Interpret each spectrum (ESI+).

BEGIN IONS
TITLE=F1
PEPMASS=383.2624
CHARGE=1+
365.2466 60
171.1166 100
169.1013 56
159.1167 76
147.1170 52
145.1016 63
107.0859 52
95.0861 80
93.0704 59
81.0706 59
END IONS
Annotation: Low-mass fragments fit 169.1013 C13H13+, 147.1170 C11H15+, 145.1016 C11H13+, 107.0859 C8H11+, 95.0861 C7H11+, 93.0704 C7H9+, 81.0706 C6H9+. Formula: undetermined. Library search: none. Observed at 4.3 min.

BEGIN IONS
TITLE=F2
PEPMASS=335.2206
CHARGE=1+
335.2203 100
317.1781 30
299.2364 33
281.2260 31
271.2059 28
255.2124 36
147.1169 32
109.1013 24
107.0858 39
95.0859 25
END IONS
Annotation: Mass differences fit CH2O2 + H2O to 271.2059. Low-mass fragments fit 147.1169 C11H15+, 109.1013 C8H13+, 107.0858 C8H11+, 95.0859 C7H11+. Formula: undetermined. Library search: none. Observed at 5.0 min.

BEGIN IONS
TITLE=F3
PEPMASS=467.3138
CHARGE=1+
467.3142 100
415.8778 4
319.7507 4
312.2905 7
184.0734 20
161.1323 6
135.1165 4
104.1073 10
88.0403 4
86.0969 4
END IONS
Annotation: Low-mass fragments fit 104.1073 C5H14NO+, 86.0969 C5H12N+. Possible markers: 104.1073 (choline). Formula: undetermined. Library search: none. Observed at 5.7 min.

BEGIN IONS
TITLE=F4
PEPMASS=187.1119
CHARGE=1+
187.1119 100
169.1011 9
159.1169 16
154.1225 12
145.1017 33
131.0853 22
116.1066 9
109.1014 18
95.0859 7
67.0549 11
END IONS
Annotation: Best ion formula, uncertain: C13H15O+. Observed at 5.5 min.
Annotated peaks: m/z 187.1119 precursor | m/z 169.1011 C13H13+ loss of H2O | m/z 159.1169 C12H15+ loss of CO | m/z 145.1017 C11H13+ loss of C2H2O | m/z 131.0853 C10H11+ loss of C3H4O | m/z 95.0859 C7H11+ loss of C6H4O | m/z 67.0549 C5H7+ loss of C8H8O
Chance of each structure for C13H14O [M+H]+: 1,2,3,5,7,8-hexahydrocyclopenta[b]naphthalen-6-one, O=C1CCc2cc3c(cc2C1)CCC3: 0.06 | 4-cyclopropyltricyclo[5.2.1.02,6]deca-4,8-dien-3-one, O=C1C(C2CC2)=CC2C3C=CC(C3)C12: 0.06 | 2-cyclohexa-1,3-dien-1-ylcyclohexa-1,5-diene-1-carbaldehyde, O=CC1=C(C2=CC=CCC2)CCC=C1: 0.06 | none of these: 0.82

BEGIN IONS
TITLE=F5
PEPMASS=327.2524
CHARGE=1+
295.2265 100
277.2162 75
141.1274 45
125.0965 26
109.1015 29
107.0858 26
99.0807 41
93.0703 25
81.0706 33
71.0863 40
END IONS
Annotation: Likely formula C19H34O4 ([M+H]+, ion C19H35O4+). Observed at 5.6 min.
Annotated peaks: m/z 277.2162 C18H29O2+ loss of CH6O2 | m/z 141.1274 C9H17O+ loss of C10H18O3 | m/z 125.0965 C8H13O+ | m/z 109.1015 C8H13+ | m/z 107.0858 C8H11+ | m/z 99.0807 C6H11O+ | m/z 93.0703 C7H9+ | m/z 81.0706 C6H9+ | m/z 71.0863 C5H11+
Chance of each structure for C19H34O4 [M+H]+: CCCCCC(=O)CCCC(=O)CCCCCCCC(=O)OC (in silico): 0.12 | none of these: 0.88

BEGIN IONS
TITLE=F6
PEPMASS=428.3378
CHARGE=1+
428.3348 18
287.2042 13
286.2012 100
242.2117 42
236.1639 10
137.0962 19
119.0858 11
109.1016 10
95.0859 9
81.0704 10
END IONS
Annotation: Ranked ion formulas (unconfirmed): C24H46NO5+, score 0.56. Under C24H46NO5+: assigned ions: 286.2012 C15H28NO4+, 242.2117 C14H28NO2+, 137.0962 C9H13O+, 119.0858 C9H11+, 109.1016 C8H13+, 95.0859 C7H11+, 81.0704 C6H9+. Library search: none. Observed at 5.3 min.

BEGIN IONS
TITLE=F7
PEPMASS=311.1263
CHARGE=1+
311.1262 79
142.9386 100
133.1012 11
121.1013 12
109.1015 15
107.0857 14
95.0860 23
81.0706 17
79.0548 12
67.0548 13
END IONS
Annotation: Low-mass fragments fit 133.1012 C10H13+, 121.1013 C9H13+, 109.1015 C8H13+, 107.0857 C8H11+, 95.0860 C7H11+, 81.0706 C6H9+, 79.0548 C6H7+, 67.0548 C5H7+. Formula: undetermined. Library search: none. Observed at 5.7 min.

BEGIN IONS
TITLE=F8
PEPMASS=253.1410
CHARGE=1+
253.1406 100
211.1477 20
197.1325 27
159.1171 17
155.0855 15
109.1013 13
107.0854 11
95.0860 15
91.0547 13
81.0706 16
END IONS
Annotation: Best ion formula, uncertain: C12H22NaO4+. The call may need more than this one scan. Observed at 5.0 min.
Annotated peaks: m/z 253.1406 precursor | m/z 159.1171 C12H15+ loss of H7NaO4 | m/z 109.1013 C8H13+ loss of C4H9NaO4 | m/z 107.0854 C8H11+ loss of C4H11NaO4 | m/z 95.0860 C7H11+ loss of C5H11NaO4 | m/z 91.0547 C7H7+ loss of C5H15NaO4 | m/z 81.0706 C6H9+ loss of C6H13NaO4

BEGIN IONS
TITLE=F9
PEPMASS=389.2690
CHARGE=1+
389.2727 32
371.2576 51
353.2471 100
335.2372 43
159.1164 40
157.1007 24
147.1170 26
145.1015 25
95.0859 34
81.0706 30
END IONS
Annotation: Composition C24H37O4+; not identified further. Likely class: Steroids and steroid derivatives. Observed at 4.7 min.
Annotated peaks: m/z 389.2727 precursor | m/z 335.2372 C24H31O+ loss of 3 H2O | m/z 159.1164 C12H15+ | m/z 157.1007 C12H13+ | m/z 147.1170 C11H15+ | m/z 145.1015 C11H13+ | m/z 95.0859 C7H11+ | m/z 81.0706 C6H9+

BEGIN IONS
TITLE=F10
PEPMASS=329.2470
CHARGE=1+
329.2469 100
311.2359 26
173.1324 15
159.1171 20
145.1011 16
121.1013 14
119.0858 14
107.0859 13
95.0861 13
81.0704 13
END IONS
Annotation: Composition C22H33O2+; not identified further. Observed at 5.8 min.
Annotated peaks: m/z 329.2469 precursor | m/z 173.1324 C13H17+ loss of C9H16O2 | m/z 159.1171 C12H15+ loss of C10H18O2 | m/z 145.1011 C11H13+ loss of C11H20O2 | m/z 121.1013 C9H13+ | m/z 119.0858 C9H11+ | m/z 107.0859 C8H11+ | m/z 95.0861 C7H11+ | m/z 81.0704 C6H9+

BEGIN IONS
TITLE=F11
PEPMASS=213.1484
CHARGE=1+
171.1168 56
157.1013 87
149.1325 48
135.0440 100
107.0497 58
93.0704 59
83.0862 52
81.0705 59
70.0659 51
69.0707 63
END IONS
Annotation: Mass differences fit CH2O2 + H2O to 149.1325. Low-mass fragments fit 149.1325 C11H17+, 93.0704 C7H9+, 83.0862 C6H11+, 81.0705 C6H9+. Formula: undetermined. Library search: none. Observed at 4.5 min.

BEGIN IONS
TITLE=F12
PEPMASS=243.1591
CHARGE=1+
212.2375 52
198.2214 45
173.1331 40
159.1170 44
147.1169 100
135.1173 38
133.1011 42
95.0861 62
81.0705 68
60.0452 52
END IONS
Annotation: Best ion formula, uncertain: C13H23O4+. Observed at 5.0 min.
Annotated peaks: m/z 159.1170 C12H15+ loss of CH8O4 | m/z 147.1169 C11H15+ loss of C2H8O4 | m/z 135.1173 C10H15+ loss of C3H8O4 | m/z 133.1011 C10H13+ loss of C3H10O4 | m/z 95.0861 C7H11+ loss of C6H12O4 | m/z 81.0705 C6H9+ loss of C7H14O4

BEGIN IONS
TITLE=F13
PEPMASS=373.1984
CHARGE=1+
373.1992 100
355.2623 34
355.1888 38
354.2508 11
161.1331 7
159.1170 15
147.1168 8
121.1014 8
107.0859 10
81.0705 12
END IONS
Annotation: Likely formula C20H30O5 ([M+Na]+, ion C20H30NaO5+). Observed at 4.6 min.
Annotated peaks: m/z 373.1992 precursor | m/z 355.1888 C20H28NaO4+ loss of H2O | m/z 161.1331 C12H17+ | m/z 159.1170 C12H15+ | m/z 147.1168 C11H15+ | m/z 121.1014 C9H13+ | m/z 107.0859 C8H11+ | m/z 81.0705 C6H9+

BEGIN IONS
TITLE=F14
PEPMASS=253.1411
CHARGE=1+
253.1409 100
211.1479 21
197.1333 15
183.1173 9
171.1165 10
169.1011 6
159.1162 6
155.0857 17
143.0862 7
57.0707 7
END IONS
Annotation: Best ion formula, uncertain: C12H22NaO4+. The call may need more than this one scan. Observed at 5.6 min.

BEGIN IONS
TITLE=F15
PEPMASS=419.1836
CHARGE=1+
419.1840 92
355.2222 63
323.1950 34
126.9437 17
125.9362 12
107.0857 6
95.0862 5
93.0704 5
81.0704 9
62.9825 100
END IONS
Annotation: Low-mass fragments fit 107.0857 C8H11+, 95.0862 C7H11+, 81.0704 C6H9+. Formula: undetermined. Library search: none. Observed at 5.4 min.

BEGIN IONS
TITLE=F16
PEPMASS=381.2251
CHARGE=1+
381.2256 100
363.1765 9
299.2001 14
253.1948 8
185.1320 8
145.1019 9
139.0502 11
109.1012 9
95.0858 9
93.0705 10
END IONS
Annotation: Best ion formula, uncertain: C19H34NaO6+. This ion alone may not settle the call. Observed at 4.3 min.
Annotated peaks: m/z 381.2256 precursor | m/z 185.1320 C14H17+ loss of C5H17NaO6 | m/z 145.1019 C11H13+ | m/z 109.1012 C8H13+ | m/z 95.0858 C7H11+ | m/z 93.0705 C7H9+

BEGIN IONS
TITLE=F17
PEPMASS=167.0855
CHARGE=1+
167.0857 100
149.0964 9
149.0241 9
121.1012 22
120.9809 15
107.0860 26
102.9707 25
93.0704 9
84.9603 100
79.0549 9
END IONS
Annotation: Best ion formula, uncertain: C13H11+. This scan alone may not settle the call. Observed at 4.6 min.

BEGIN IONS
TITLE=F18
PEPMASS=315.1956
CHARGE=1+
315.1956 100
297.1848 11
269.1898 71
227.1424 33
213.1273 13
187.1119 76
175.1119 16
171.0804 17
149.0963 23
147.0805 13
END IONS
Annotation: Tentatively CC(C)c1ccc2c(c1)C(=O)CC1C(C)(C(=O)O)CCCC21C or a related isomer (C20H26O3, [M+H]+). Likely class: Prenol lipids. Observed at 5.7 min.
Annotated peaks: m/z 315.1956 precursor | m/z 297.1848 C20H25O2+ loss of H2O | m/z 269.1898 C19H25O+ loss of CH2O2 | m/z 213.1273 C15H17O+ loss of C5H10O2 | m/z 187.1119 C13H15O+ loss of C7H12O2 | m/z 175.1119 C12H15O+ loss of C8H12O2 | m/z 171.0804 C12H11O+ loss of C8H16O2 | m/z 149.0963 C10H13O+ loss of C10H14O2 | m/z 147.0805 C10H11O+ loss of C10H16O2
Chance of each structure for C20H26O3 [M+H]+: CC(C)c1ccc2c(c1)C(=O)CC1C(C)(C(=O)O)CCCC21C: 0.23 | CC(C)c1ccc2c(c1)C(=O)CC1C(C)(OC=O)CCCC21C: 0.08 | 12-Oxograndiflorenic acid, C=C1CC23CCC4C(C)(C(=O)O)CCCC4(C)C2=CC(=O)C1C3: 0.06 | CC(C)c1ccc2c(c1)CC(=O)C1C(C)(C(=O)O)CCCC21C: 0.05 | CC(C)c1ccc2c(c1)C(=O)CC1(C)C(C(=O)O)CCCC21C: 0.04 | none of these: 0.54

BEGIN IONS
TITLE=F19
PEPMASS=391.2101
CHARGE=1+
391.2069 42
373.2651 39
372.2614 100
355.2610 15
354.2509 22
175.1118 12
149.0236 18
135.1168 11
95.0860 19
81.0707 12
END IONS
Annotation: Best ion formula, uncertain: C20H32NaO6+. This ion alone may not settle the call. Some main peaks are unassigned, so the spectrum may be mixed. Observed at 4.9 min.

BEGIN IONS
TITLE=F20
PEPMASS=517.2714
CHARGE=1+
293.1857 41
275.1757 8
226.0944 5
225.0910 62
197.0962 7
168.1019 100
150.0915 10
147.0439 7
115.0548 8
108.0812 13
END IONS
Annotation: Low-mass fragments fit 150.0915 C9H12NO+, 115.0548 C9H7+, 108.0812 C7H10N+. Formula: undetermined. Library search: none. Observed at 5.1 min.

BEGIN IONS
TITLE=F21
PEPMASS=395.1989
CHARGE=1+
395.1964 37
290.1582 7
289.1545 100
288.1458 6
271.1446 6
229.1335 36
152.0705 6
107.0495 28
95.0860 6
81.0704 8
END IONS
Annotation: Low-mass fragments fit 152.0705 C8H10NO2+, 107.0495 C7H7O+, 95.0860 C7H11+, 81.0704 C6H9+. Formula: undetermined. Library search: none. Observed at 5.1 min.

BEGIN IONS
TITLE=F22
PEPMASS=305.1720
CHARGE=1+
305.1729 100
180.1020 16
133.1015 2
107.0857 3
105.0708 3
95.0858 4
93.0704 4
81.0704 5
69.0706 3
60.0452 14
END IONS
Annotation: Composition C16H26NaO4+; not identified further. This ion alone may not settle the call. Observed at 5.4 min.
Annotated peaks: m/z 305.1729 precursor | m/z 133.1015 C10H13+ loss of C6H13NaO4 | m/z 107.0857 C8H11+ loss of C8H15NaO4 | m/z 105.0708 C8H9+ | m/z 95.0858 C7H11+ | m/z 93.0704 C7H9+ | m/z 81.0704 C6H9+ | m/z 69.0706 C5H9+

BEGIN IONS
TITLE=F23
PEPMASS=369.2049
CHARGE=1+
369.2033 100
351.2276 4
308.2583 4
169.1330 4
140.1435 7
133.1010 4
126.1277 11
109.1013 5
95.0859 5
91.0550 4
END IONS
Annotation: Best ion formula, uncertain: C21H30NaO4+. This scan alone may not settle the call. Observed at 4.9 min.
Annotated peaks: m/z 369.2033 precursor | m/z 133.1010 C10H13+ | m/z 109.1013 C8H13+ | m/z 95.0859 C7H11+ | m/z 91.0550 C7H7+

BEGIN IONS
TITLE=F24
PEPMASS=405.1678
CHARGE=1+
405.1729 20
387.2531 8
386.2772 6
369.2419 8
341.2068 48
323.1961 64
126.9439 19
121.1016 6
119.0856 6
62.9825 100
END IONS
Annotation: Low-mass fragments fit 121.1016 C9H13+, 119.0856 C9H11+. Formula: undetermined. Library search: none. Observed at 4.8 min.

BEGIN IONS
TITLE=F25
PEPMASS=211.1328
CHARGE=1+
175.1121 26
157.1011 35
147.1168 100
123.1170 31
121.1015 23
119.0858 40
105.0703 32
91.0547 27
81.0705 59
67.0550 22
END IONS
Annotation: Tentatively the lipid FA 12:2;O2 (C12H20O4, [M+H-H2O]+). Observed at 5.0 min.
Annotated peaks: m/z 175.1121 C12H15O+ loss of 2 H2O | m/z 157.1011 C12H13+ loss of 3 H2O | m/z 147.1168 C11H15+ loss of CH2O2 + H2O | m/z 123.1170 C9H15+ loss of C3H4O3 | m/z 121.1015 C9H13+ loss of C3H6O3 | m/z 119.0858 C9H11+ loss of C3H8O3 | m/z 105.0703 C8H9+ loss of C4H10O3 | m/z 91.0547 C7H7+ loss of C5H12O3 | m/z 81.0705 C6H9+ loss of C6H10O3 | m/z 67.0550 C5H7+ loss of C7H12O3

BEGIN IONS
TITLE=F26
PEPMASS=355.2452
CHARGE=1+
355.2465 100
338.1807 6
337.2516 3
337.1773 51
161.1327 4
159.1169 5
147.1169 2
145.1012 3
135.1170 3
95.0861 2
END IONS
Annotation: Low-mass fragments fit 161.1327 C12H17+, 159.1169 C12H15+, 145.1012 C11H13+, 135.1170 C10H15+. Formula: undetermined. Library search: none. Observed at 4.6 min.

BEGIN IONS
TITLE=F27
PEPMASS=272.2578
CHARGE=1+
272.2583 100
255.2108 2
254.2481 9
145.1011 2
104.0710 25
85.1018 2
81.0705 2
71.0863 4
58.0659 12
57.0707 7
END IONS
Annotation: Likely 2-(Dodecyldimethylammonio)acetate, CCCCCCCCCCCC[N+](C)(C)CC(=O)[O-] or a close isomer (C16H33NO2, [M+H]+). Observed at 5.2 min.
Annotated peaks: m/z 272.2583 precursor | m/z 254.2481 C16H32NO+ loss of H2O | m/z 104.0710 C4H10NO2+ loss of C12H24 | m/z 85.1018 C6H13+ loss of C10H21NO2 | m/z 81.0705 C6H9+ loss of C10H25NO2 | m/z 71.0863 C5H11+ | m/z 58.0659 C3H8N+ | m/z 57.0707 C4H9+
Chance of each structure for C16H33NO2 [M+H]+: 2-(Dodecyldimethylammonio)acetate, CCCCCCCCCCCC[N+](C)(C)CC(=O)[O-]: 0.78 | none of these: 0.22

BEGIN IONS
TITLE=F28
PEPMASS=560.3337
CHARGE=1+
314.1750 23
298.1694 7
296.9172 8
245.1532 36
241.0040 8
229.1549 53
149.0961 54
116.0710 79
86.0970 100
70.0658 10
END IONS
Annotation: Low-mass fragments fit 149.0961 C10H13O+, 116.0710 C5H10NO2+, 86.0970 C5H12N+. Possible markers: 86.0970 (leucine or isoleucine immonium). Formula: undetermined. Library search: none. Observed at 5.5 min.

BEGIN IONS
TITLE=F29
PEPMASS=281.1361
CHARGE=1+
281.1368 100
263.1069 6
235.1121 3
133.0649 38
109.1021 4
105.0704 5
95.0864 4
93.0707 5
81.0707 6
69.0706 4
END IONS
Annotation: Low-mass fragments fit 105.0704 C8H9+. Formula: undetermined. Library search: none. Observed at 4.3 min.

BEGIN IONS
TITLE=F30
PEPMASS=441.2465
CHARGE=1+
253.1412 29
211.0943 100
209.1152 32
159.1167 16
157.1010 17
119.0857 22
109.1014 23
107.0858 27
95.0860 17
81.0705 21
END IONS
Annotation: Low-mass fragments fit 159.1167 C12H15+, 119.0857 C9H11+, 109.1014 C8H13+, 107.0858 C8H11+, 95.0860 C7H11+, 81.0705 C6H9+. Formula: undetermined. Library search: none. Observed at 4.3 min.

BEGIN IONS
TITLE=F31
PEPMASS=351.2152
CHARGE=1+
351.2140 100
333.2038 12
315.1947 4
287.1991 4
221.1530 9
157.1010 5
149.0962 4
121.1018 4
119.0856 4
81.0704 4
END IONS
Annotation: Mass differences fit 2 H2O to 315.1947, CH2O2 + H2O to 287.1991. Low-mass fragments fit 149.0962 C10H13O+, 121.1018 C9H13+, 119.0856 C9H11+, 81.0704 C6H9+. Formula: undetermined. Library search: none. Observed at 4.7 min.

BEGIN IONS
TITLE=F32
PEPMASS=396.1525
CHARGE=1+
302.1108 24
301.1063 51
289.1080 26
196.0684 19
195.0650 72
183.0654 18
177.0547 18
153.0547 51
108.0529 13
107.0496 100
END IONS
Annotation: Likely formula C23H22O6 ([M+H]+, ion C23H23O6+). The selected precursor is its M+1 isotope peak. Observed at 5.6 min.

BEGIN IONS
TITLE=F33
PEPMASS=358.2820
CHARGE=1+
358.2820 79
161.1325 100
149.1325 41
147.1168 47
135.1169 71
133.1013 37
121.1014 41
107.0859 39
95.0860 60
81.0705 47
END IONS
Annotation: Best ion formula, uncertain: C24H37O2+. The selected precursor is its M+1 isotope peak. Observed at 5.0 min.

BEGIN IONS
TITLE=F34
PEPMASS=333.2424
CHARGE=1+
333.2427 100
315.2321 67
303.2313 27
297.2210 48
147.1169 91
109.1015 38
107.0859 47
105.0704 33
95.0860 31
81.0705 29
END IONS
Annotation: Likely formula C21H32O3 ([M+H]+, ion C21H33O3+). Observed at 4.5 min.
Annotated peaks: m/z 333.2427 precursor | m/z 315.2321 C21H31O2+ loss of H2O | m/z 147.1169 C11H15+ loss of C10H18O3 | m/z 109.1015 C8H13+ | m/z 107.0859 C8H11+ | m/z 105.0704 C8H9+ | m/z 95.0860 C7H11+ | m/z 81.0705 C6H9+
Chance of each structure for C21H32O3 [M+H]+: Alfaxalone, CC(=O)C1CCC2C3CCC4CC(O)CCC4(C)C3C(=O)CC12C: 0.24 | CC(=O)C1CCC2C3CCC4CCC(O)CC4(C)C3C(=O)CC12C: 0.06 | CC(=O)C1CCC2C3CCC4CCCC(O)C4(C)C3C(=O)CC12C: 0.05 | CC(=O)C1CCC2C3CCC4CC(O)C(=O)CC4(C)C3CCC12C: 0.05 | CC(=O)C1CCC2(C)C(CCC3C4CCC(=O)OC4(C)CCC32)C1 (in silico): 0.03 | none of these: 0.57

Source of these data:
Organism: Rattus norvegicus
Acquired on: Q Exactive
Preparation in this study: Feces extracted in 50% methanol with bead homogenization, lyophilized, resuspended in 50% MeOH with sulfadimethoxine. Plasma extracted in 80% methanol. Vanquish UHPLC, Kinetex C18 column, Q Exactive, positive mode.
Strain: Sprague Dawley
Extract: methanol-water methanol-water (1:1)
Method: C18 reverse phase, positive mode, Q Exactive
Treatment: control diet
Latitude and longitude as deposited: 42.06 N, 87.67 W
Material: feces
Time: time point 2
Project: ONR Primary - Stool and Plasma
Repository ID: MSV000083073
